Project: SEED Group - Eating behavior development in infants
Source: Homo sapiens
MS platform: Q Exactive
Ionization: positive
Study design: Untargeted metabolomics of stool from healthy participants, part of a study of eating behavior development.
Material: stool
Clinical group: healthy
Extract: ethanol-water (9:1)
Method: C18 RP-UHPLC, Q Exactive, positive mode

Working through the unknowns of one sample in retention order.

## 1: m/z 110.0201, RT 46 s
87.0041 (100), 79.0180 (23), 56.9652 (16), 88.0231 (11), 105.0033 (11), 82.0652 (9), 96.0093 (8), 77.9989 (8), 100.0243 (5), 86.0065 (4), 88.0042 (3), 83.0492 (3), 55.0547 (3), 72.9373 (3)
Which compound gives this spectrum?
Probably not a sample metabolite as such: magnesium adduct ion, MgC2H4N3O+. A better scan would help confirm this. Confidence 0.89.

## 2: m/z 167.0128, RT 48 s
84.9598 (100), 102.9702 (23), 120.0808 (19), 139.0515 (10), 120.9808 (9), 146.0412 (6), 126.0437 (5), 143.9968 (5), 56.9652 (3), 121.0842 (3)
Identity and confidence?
Probably not a sample metabolite as such: calcium adduct ion, CaC5H7N2O2+. Confidence 0.86.

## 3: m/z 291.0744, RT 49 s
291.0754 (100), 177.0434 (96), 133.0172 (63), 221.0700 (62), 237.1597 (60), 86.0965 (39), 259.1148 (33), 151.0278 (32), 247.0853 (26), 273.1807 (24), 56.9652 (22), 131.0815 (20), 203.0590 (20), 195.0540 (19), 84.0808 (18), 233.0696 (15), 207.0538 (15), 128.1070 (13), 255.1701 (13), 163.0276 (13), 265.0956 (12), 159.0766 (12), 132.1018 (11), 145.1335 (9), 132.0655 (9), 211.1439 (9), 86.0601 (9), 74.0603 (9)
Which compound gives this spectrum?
Probably not a sample metabolite as such: calcium adduct ion, CaC10H19O7+. Confidence 0.53.

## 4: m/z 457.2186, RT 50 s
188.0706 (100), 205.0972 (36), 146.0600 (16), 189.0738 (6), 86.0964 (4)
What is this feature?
Best ion formula, uncertain: C21H33N2O9+. A better scan would help confirm this. Confidence 0.67.
Fragment ions: 146.0600 C9H8NO+; 188.0706 C11H10NO2+; 205.0972 C11H13N2O2+

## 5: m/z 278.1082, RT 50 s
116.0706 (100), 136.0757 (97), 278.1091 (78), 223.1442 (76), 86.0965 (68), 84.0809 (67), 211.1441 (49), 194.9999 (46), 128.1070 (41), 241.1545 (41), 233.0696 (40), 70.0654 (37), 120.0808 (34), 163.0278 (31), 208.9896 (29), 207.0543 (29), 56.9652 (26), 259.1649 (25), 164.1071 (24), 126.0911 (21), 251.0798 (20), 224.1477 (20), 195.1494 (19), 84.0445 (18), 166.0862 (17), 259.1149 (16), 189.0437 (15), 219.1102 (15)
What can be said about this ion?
Low-mass fragments fit 70.0654 C4H8N+.

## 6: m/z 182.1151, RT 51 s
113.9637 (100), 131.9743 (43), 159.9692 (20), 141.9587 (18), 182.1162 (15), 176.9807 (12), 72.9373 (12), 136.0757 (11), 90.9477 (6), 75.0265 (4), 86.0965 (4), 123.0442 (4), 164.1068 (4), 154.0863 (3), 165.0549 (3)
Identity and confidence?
Composition C8H17NNaO2+; not identified further. This ion alone may not settle the call. Much of the strong signal is not assigned to this ion.

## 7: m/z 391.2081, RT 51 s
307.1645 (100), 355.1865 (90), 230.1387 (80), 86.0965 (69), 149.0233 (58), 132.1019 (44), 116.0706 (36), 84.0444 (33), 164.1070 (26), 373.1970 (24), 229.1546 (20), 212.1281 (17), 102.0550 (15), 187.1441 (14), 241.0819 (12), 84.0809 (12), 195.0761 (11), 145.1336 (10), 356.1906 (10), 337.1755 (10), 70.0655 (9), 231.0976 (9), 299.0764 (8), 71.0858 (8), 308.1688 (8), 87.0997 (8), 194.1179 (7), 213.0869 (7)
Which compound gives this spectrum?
C17H31N2O8+; most likely C17H30N2O8 as [M+H]+. No structure assigned. A better scan would help confirm this. Confidence 0.78.
Possible structures for C17H30N2O8 [M+H]+ (probability): CC(C)CC(NCC(=O)C(O)C(O)C(O)CO)C(=O)N1CCCC1C(=O)O (in silico), p=0.11; other, p=0.89
Fragment ions: 70.0655 C4H8N+; 71.0858 C5H11+; 84.0444 C4H6NO+; 84.0809 C5H10N+; 86.0965 C5H12N+; 102.0550 C4H8NO2+; 116.0706 C5H10NO2+; 132.1019 C6H14NO2+; 145.1336 C7H17N2O+; 149.0233 C8H5O3+; 164.1070 C10H14NO+; 187.1441 C9H19N2O2+; 194.1179 C11H16NO2+; 195.0761 C9H11N2O3+; 212.1281 C11H18NO3+; 213.0869 C9H13N2O4+; 229.1546 C11H21N2O3+; 230.1387 C11H20NO4+; 231.0976 C9H15N2O5+; 307.1645 C16H23N2O4+ (loss of CH8O4); 337.1755 C17H25N2O5+ (loss of 3 H2O); 355.1865 C17H27N2O6+ (loss of 2 H2O); 373.1970 C17H29N2O7+ (loss of H2O)

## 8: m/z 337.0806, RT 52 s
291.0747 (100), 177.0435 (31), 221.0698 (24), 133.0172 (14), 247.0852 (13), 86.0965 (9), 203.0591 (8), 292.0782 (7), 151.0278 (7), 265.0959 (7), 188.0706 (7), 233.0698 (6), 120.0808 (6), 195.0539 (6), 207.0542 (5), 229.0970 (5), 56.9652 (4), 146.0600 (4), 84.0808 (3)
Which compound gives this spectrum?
Reads as metal adduct ion. Confidence 0.57.

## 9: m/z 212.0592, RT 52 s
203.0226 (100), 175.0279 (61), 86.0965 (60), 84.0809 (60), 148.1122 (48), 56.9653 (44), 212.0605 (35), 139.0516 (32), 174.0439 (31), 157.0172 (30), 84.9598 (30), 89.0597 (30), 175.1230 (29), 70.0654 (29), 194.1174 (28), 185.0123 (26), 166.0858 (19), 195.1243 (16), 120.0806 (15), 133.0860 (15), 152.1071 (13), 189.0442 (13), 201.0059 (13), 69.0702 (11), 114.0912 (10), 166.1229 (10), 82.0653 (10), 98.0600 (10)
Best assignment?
Low-mass fragments fit 120.0806 C8H10N+, 98.0600 C5H8NO+, 89.0597 C4H9O2+, 86.0965 C5H12N+, 84.0809 C5H10N+, 82.0653 C5H8N+, 70.0654 C4H8N+, 69.0702 C5H9+.

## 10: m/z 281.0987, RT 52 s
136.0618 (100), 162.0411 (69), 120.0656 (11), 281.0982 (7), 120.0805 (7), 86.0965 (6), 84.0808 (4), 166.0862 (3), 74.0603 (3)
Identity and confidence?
Tentatively 3-hydroxy-2-(7H-purin-6-ylcarbamoylamino)butanoic acid, CC(O)C(NC(=O)Nc1ncnc2nc[nH]c12)C(=O)O (C10H12N6O4, [M+H]+). Confidence 0.65.
Possible structures for C10H12N6O4 [M+H]+ (probability): 3-hydroxy-2-(7H-purin-6-ylcarbamoylamino)butanoic acid, CC(O)C(NC(=O)Nc1ncnc2nc[nH]c12)C(=O)O, p=0.65; other, p=0.35
Fragment ions: 120.0656 C4H10NO3+; 136.0618 C5H6N5+; 162.0411 C6H4N5O+; 281.0982 C10H13N6O4+ (precursor)

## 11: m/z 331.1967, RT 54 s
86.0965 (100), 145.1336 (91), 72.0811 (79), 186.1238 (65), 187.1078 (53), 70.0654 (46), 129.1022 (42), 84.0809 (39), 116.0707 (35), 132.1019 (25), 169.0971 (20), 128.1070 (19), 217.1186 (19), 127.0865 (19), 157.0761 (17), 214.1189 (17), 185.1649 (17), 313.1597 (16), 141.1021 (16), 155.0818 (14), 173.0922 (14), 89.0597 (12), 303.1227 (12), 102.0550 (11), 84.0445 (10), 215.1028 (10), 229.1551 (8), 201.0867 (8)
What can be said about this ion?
[M+H]+ of C14H26N4O5; a weak lead is Asn-Val-Val, CC(C)C(NC(=O)C(NC(=O)C(N)CC(N)=O)C(C)C)C(=O)O or something close to it. Class: Polypeptides. A better scan would help confirm this. Confidence 0.51.
Possible structures for C14H26N4O5 [M+H]+ (probability): Asn-Val-Val, CC(C)C(NC(=O)C(NC(=O)C(N)CC(N)=O)C(C)C)C(=O)O, p=0.30; other, p=0.70
Fragment ions: 70.0654 C4H8N+; 72.0811 C4H10N+; 84.0445 C4H6NO+; 84.0809 C5H10N+; 86.0965 C5H12N+; 89.0597 C4H9O2+; 102.0550 C4H8NO2+; 116.0707 C5H10NO2+; 127.0865 C6H11N2O+; 128.1070 C7H14NO+; 129.1022 C6H13N2O+; 132.1019 C6H14NO2+; 141.1021 C7H13N2O+; 145.1336 C7H17N2O+; 155.0818 C7H11N2O2+; 157.0761 C10H9N2+; 169.0971 C8H13N2O2+; 173.0922 C7H13N2O3+; 185.1649 C10H21N2O+; 186.1238 C8H16N3O2+; 187.1078 C8H15N2O3+; 201.0867 C8H13N2O4+; 214.1189 C9H16N3O3+; 215.1028 C9H15N2O4+; 217.1186 C9H17N2O4+; 229.1551 C11H21N2O3+

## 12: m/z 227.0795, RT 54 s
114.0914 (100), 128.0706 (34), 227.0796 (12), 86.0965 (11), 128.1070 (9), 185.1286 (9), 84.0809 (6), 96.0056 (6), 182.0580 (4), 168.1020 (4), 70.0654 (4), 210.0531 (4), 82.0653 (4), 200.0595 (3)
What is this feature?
Composition C11H12N2NaO2+; not identified further.

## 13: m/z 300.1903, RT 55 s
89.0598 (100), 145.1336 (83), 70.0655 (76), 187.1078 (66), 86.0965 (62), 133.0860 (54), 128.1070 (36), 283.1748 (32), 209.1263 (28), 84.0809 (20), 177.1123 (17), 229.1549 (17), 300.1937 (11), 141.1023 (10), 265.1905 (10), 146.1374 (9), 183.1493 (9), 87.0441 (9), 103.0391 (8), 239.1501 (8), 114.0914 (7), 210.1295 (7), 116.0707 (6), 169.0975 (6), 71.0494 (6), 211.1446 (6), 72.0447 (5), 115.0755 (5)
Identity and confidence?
C14H26N3O4+; most likely C14H25N3O4 as [M+H]+. No structure assigned. Confidence 0.74.
Fragment ions: 70.0655 C4H8N+; 71.0494 C4H7O+; 72.0447 C3H6NO+; 84.0809 C5H10N+; 86.0965 C5H12N+; 87.0441 C4H7O2+; 103.0391 C4H7O3+; 114.0914 C6H12NO+; 115.0755 C6H11O2+; 116.0707 C5H10NO2+; 128.1070 C7H14NO+; 141.1023 C7H13N2O+; 145.1336 C7H17N2O+; 169.0975 C8H13N2O2+; 183.1493 C10H19N2O+; 187.1078 C8H15N2O3+; 211.1446 C11H19N2O2+ (loss of C3H7NO2); 229.1549 C11H21N2O3+ (loss of C3H5NO); 300.1937 C14H26N3O4+ (precursor)

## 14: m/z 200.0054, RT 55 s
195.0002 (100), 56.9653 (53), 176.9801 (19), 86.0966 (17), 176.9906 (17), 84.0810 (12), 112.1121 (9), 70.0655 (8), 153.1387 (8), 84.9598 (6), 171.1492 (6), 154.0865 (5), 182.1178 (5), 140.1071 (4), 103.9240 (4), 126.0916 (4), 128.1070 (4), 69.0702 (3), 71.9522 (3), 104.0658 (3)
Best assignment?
Probably not a sample metabolite as such: calcium adduct ion, CaC6H10NO2S+. Confidence 0.52.

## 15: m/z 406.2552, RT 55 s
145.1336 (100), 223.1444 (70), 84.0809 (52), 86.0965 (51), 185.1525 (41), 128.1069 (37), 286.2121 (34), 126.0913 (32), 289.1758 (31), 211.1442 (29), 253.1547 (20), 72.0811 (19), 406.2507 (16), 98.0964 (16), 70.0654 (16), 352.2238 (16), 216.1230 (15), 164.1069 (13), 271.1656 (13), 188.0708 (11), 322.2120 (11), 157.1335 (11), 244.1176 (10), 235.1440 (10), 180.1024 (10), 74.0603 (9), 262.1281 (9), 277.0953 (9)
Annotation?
Neutral losses: 3 H2O to 352.2238. Low-mass fragments fit 164.1069 C10H14NO+, 157.1335 C8H17N2O+, 145.1336 C7H17N2O+, 128.1069 C7H14NO+, 126.0913 C7H12NO+, 98.0964 C6H12N+, 86.0965 C5H12N+, 84.0809 C5H10N+, 74.0603 C3H8NO+, 72.0811 C4H10N+, 70.0654 C4H8N+. Ranked ion formulas (unconfirmed): C18H36N3O7+ (96% of fragment height).

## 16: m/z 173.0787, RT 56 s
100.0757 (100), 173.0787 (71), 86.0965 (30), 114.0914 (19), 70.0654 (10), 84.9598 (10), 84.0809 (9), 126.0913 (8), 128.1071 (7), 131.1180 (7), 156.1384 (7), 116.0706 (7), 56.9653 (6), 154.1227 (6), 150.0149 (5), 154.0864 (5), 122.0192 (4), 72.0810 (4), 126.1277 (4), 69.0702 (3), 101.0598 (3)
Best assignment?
Low-mass fragments fit 116.0706 C5H10NO2+, 100.0757 C5H10NO+, 70.0654 C4H8N+.

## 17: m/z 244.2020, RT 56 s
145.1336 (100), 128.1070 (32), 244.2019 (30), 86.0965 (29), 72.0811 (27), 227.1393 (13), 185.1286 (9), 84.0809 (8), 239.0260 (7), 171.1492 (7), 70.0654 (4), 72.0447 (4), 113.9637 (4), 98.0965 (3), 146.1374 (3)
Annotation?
Best ion formula, uncertain: C12H26N3O2+. Confidence 0.53.
Fragment ions: 70.0654 C4H8N+; 72.0811 C4H10N+; 84.0809 C5H10N+; 86.0965 C5H12N+; 128.1070 C7H14NO+; 145.1336 C7H17N2O+ (loss of C5H9NO); 171.1492 C9H19N2O+ (loss of C3H7NO); 185.1286 C9H17N2O2+ (loss of C3H9N); 244.2019 C12H26N3O2+ (precursor)

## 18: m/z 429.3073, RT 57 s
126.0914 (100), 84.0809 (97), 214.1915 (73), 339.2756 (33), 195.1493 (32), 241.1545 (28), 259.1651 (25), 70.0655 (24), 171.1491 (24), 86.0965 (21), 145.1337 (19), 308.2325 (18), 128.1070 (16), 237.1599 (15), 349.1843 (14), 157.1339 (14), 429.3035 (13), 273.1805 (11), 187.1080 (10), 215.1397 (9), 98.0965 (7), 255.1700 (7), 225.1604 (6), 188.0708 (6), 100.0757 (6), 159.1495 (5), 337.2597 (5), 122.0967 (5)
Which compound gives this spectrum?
Best ion formula, uncertain: C21H41N4O5+. This spectrum alone may not be enough to confirm it. Confidence 0.53.
Fragment ions: 70.0655 C4H8N+; 84.0809 C5H10N+; 86.0965 C5H12N+; 98.0965 C6H12N+; 100.0757 C5H10NO+; 122.0967 C8H12N+; 126.0914 C7H12NO+; 128.1070 C7H14NO+; 145.1337 C7H17N2O+; 157.1339 C8H17N2O+; 159.1495 C8H19N2O+; 171.1491 C9H19N2O+; 187.1080 C8H15N2O3+; 188.0708 C11H10NO2+; 195.1493 C11H19N2O+; 214.1915 C11H24N3O+; 215.1397 C10H19N2O3+; 225.1604 C12H21N2O2+; 237.1599 C13H21N2O2+; 241.1545 C12H21N2O3+; 255.1700 C13H23N2O3+; 259.1651 C12H23N2O4+; 273.1805 C13H25N2O4+; 308.2325 C17H30N3O2+; 337.2597 C18H33N4O2+ (loss of C3H8O3); 339.2756 C18H35N4O2+ (loss of C3H6O3); 429.3035 C21H41N4O5+ (precursor)

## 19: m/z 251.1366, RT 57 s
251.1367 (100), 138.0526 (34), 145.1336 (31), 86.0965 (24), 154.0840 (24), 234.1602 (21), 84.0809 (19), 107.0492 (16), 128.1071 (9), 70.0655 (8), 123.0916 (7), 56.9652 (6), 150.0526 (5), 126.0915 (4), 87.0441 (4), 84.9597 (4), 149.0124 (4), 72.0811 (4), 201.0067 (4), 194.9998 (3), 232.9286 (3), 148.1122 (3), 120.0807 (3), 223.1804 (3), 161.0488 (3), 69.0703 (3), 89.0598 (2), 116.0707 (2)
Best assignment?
[M+Na]+ of C11H20N2O3; a weak lead is Leucylproline, CC(C)CC(N)C(=O)N1CCCC1C(=O)O or something close to it. Confidence 0.58.
Possible structures for C11H20N2O3 [M+Na]+ (probability): Leucylproline, CC(C)CC(N)C(=O)N1CCCC1C(=O)O, p=0.43; H-Ile-Pro-OH, CCC(C)C(N)C(=O)N1CCCC1C(=O)O, p=0.04; other, p=0.53
Fragment ions: 69.0703 C5H9+; 70.0655 C4H8N+; 72.0811 C4H10N+; 84.0809 C5H10N+; 86.0965 C5H12N+; 87.0441 C4H7O2+; 107.0492 C7H7O+; 116.0707 C5H10NO2+; 120.0807 C8H10N+; 123.0916 C7H11N2+; 126.0915 C7H12NO+; 128.1071 C7H14NO+; 138.0526 C5H9NNaO2+; 145.1336 C7H17N2O+; 148.1122 C10H14N+; 150.0526 C6H9NNaO2+; 154.0840 C6H13NNaO2+ (loss of C5H7NO); 251.1367 C11H20N2NaO3+ (precursor)
